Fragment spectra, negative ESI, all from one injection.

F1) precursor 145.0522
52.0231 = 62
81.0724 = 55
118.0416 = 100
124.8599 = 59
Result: Ion C7H5N4-, likely [M-H]- of C7H6N4; structure open. Much of the strong signal is not assigned to this ion. Retention 239 s. CE 77.

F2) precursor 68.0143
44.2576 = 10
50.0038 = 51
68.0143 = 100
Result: Ion C3H2NO-, likely [M-H]- of C3H3NO; structure open. A better scan would help confirm this. Retention 239 s. CE 77.
Assigned peaks: 50.0038 = C3N- loss of H2O; 68.0143 = C3H2NO- precursor

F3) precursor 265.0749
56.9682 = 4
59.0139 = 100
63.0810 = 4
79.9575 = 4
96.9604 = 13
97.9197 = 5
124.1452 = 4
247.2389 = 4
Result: Composition C10H17O6S-; not identified further. A better scan would help confirm this. Retention 239 s. CE 77.
Assigned peaks: 59.0139 = C2H3O2-; 96.9604 = HO4S-

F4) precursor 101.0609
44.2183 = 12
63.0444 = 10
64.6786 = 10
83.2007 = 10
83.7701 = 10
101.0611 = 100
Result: Composition C5H9O2-; not identified further. A better scan would help confirm this. Retention 241 s. CE 77.

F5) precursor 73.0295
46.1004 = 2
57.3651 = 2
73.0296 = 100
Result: Ion formula probably C3H5O2-. A better scan would help confirm this. Retention 241 s. CE 77.

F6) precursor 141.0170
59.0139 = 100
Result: Probably not a sample metabolite as such: salt cluster ion, C4H6O4Na-. A better scan would help confirm this. Retention 241 s. CE 77.

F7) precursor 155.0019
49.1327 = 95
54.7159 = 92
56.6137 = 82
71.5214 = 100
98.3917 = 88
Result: Ion formula probably C3H7O5S-. A better scan would help confirm this. Much of the strong signal is not assigned to this ion. Retention 241 s. CE 77.

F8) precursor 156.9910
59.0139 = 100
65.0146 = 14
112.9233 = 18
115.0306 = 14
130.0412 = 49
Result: Losses from the precursor: H3PO4 to 59.0139. The spectrum may be mixed. Retention 241 s. CE 77.

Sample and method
Sample origin: Escherichia coli
Mass spectrometer: Thermo Orbitrap Exploris 240
Material: bacterial cell pellet
Strain: clinical isolate
Time: 2 h
Treatment: untreated growth control
Sample: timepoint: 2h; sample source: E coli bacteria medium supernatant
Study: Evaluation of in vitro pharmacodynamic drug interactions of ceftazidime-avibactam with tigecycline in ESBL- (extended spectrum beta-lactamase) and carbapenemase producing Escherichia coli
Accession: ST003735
